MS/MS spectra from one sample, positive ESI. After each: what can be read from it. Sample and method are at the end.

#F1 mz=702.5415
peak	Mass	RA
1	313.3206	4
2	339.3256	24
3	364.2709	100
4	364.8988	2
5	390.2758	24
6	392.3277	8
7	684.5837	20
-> The ion is C39H77NO7P+. A better scan would help confirm this. Observed at 1311 s.

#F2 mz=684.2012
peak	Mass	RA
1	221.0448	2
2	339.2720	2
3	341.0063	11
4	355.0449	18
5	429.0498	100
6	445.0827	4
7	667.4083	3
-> Reads as siloxane background ion. A better scan would help confirm this. Observed at 1315 s.

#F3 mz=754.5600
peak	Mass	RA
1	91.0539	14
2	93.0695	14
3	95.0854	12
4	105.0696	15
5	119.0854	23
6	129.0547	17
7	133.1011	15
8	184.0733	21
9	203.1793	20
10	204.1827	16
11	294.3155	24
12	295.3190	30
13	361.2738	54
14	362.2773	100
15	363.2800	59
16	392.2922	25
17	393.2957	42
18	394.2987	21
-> Low-mass fragments fit 133.1011 C10H13+, 129.0547 C6H9O3+, 119.0854 C9H11+, 105.0696 C8H9+, 95.0854 C7H11+, 93.0695 C7H9+, 91.0539 C7H7+. Observed at 1316 s.

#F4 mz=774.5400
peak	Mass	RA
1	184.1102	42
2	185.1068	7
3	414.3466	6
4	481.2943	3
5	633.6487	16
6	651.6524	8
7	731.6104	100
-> Best ion formula, uncertain: C43H78NNaO7P+. A better scan would help confirm this. Some main peaks are unassigned, so the spectrum may be mixed. Observed at 1318 s.

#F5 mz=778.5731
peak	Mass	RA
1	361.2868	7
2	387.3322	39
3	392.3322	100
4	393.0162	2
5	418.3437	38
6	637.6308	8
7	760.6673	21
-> Best ion formula, uncertain: C45H81NO7P+. A better scan would help confirm this. Observed at 1320 s.
Peak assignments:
m/z 418.3437 C23H49NO3P+
m/z 392.3322 C28H42N+
m/z 361.2868 C20H42O3P+

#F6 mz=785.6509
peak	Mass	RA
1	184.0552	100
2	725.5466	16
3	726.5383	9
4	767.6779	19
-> Best ion formula, uncertain: C45H90N2O6P+. Some main peaks are unassigned, so the spectrum may be mixed. Observed at 1322 s.

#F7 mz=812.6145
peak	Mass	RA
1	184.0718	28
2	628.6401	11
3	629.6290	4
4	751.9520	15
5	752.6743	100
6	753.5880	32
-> Best ion formula, uncertain: C46H87NO8P+. Some main peaks are unassigned, so the spectrum may be mixed. Observed at 1322 s.

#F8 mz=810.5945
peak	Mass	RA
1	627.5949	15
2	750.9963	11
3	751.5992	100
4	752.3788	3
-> Best ion formula, uncertain: C44H86NNaO8P+. A better scan would help confirm this. Observed at 1324 s.
Peak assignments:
m/z 751.5992 C43H85NaO6P+ (CHNO2 lost)

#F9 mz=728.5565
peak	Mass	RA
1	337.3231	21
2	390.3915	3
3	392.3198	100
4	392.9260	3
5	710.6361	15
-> Probably PE 36:1, C41H80NO8P, as [M+H-H2O]+. A better scan would help confirm this. Observed at 1330 s.

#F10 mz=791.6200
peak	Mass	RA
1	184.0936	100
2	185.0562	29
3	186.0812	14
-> Best ion formula, uncertain: C47H84NO8+. What was isolated is the M+1 isotope of that ion. Observed at 1330 s.

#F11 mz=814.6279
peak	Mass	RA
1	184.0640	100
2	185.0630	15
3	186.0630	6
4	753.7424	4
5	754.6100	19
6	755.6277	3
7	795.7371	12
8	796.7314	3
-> Probably PC 38:2, C46H88NO8P, as [M+H]+. A better scan would help confirm this. Observed at 1330 s.
Peak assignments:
m/z 754.6100 C44H85NO6P+ (C2H4O2 lost)

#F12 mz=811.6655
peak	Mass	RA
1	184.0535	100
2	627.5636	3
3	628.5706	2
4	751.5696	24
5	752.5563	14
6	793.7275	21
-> Best ion formula, uncertain: C47H92N2O6P+. A better scan would help confirm this. Observed at 1332 s.

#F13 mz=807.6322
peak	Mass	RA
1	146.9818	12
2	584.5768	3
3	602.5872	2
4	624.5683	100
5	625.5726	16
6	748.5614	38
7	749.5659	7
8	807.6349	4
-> A weak lead: SM 40:2;O2, C45H89N2O6P, [M+Na]+. Observed at 1338 s.
Peak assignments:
m/z 807.6349 C45H89N2NaO6P+ precursor
m/z 748.5614 C42H80NNaO6P+ (C3H9N lost)
m/z 146.9818 C2H5NaO4P+

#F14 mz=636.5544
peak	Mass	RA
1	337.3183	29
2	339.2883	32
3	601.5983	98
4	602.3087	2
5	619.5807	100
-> Best ion formula, uncertain: C39H74NO5+. Some main peaks are unassigned, so the spectrum may be mixed. Observed at 1350 s.

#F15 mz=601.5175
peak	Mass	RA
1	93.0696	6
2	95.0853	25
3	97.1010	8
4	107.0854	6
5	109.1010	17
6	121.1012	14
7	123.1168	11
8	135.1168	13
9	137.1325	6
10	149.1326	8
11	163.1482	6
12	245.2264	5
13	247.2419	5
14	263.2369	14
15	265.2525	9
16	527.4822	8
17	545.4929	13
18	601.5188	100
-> Best ion formula, uncertain: C39H69O4+. Observed at 1351 s.
Peak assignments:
m/z 601.5188 C39H69O4+ precursor
m/z 545.4929 C36H65O3+ (C3H4O lost)
m/z 527.4822 C36H63O2+ (C3H6O2 lost)
m/z 265.2525 C18H33O+
m/z 263.2369 C18H31O+
m/z 247.2419 C18H31+
m/z 245.2264 C18H29+
m/z 163.1482 C12H19+
m/z 149.1326 C11H17+
m/z 137.1325 C10H17+
m/z 135.1168 C10H15+
m/z 123.1168 C9H15+
m/z 121.1012 C9H13+
m/z 109.1010 C8H13+
m/z 107.0854 C8H11+
m/z 97.1010 C7H13+
m/z 95.0853 C7H11+
m/z 93.0696 C7H9+

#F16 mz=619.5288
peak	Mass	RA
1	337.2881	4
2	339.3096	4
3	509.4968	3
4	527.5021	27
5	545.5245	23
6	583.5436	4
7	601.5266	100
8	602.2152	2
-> The ion is C39H71O5+. Observed at 1355 s.

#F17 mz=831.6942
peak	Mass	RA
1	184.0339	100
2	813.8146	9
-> Best ion formula, uncertain: C47H96N2O7P+. A better scan would help confirm this. Observed at 1356 s.

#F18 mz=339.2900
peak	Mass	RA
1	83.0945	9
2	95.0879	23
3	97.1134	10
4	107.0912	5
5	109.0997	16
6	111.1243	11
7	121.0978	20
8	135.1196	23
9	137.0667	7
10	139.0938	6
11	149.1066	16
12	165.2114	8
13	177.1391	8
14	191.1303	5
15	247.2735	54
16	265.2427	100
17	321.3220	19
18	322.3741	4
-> The ion is C21H39O3+. A better scan would help confirm this. Observed at 1357 s.

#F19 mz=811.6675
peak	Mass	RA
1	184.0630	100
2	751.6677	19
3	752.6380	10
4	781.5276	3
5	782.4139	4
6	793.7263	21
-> Probably SM 42:3;O2, C47H91N2O6P, as [M+H]+. A better scan would help confirm this. Observed at 1360 s.
Peak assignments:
m/z 184.0630 C11H8N2O+•

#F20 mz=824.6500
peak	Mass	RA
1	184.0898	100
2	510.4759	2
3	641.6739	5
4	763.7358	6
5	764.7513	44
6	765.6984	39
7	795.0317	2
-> Best ion formula, uncertain: C48H91NO7P+. A better scan would help confirm this. Observed at 1361 s.

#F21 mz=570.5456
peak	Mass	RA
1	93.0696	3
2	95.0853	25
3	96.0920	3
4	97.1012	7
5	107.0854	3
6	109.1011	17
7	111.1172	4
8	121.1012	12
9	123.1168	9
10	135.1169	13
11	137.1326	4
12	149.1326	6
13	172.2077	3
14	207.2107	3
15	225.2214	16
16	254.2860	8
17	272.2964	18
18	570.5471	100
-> Low-mass fragments fit 149.1326 C11H17+, 137.1326 C10H17+, 135.1169 C10H15+, 123.1168 C9H15+, 121.1012 C9H13+, 111.1172 C8H15+, 109.1011 C8H13+, 107.0854 C8H11+, 97.1012 C7H13+, 95.0853 C7H11+, 93.0696 C7H9+. Observed at 1364 s.

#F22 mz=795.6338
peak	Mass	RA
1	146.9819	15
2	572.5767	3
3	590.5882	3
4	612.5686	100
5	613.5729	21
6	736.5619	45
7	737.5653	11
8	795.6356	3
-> Ion C44H89N2NaO6P+, likely [M+Na]+ of C44H89N2O6P; structure open. Class: Sphingolipids. Observed at 1365 s.
Peak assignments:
m/z 795.6356 C44H89N2NaO6P+ precursor
m/z 736.5619 C41H80NNaO6P+ (C3H9N lost)
m/z 146.9819 C2H5NaO4P+

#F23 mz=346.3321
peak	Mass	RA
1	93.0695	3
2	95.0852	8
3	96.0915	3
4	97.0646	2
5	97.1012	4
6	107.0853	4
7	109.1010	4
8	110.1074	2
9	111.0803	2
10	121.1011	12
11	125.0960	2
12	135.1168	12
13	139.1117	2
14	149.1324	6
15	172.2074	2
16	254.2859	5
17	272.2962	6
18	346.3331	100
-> Formula candidates: C20H44NO3+ (score 0.18, explains 73%). Low-mass fragments fit 139.1117 C9H15O+, 135.1168 C10H15+, 125.0960 C8H13O+, 121.1011 C9H13+, 111.0803 C7H11O+, 109.1010 C8H13+, 107.0853 C8H11+, 97.1012 C7H13+, 97.0646 C6H9O+, 95.0852 C7H11+, 93.0695 C7H9+. Observed at 1366 s.

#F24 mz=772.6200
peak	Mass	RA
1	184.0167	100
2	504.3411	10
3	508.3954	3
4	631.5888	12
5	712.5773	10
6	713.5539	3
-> Best ion formula, uncertain: C44H87NO7P+. A better scan would help confirm this. Observed at 1367 s.

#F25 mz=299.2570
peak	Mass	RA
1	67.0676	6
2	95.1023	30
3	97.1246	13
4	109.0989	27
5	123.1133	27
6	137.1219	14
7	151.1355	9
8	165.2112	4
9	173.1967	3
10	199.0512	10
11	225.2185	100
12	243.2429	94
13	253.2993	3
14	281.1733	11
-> Best ion formula, uncertain: C18H35O3+. A better scan would help confirm this. Observed at 1367 s.

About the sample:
Acquired on: LTQ Velos ETD
Run type: pooled QC
Method: LC-MS/MS lipidomics, positive mode
Study: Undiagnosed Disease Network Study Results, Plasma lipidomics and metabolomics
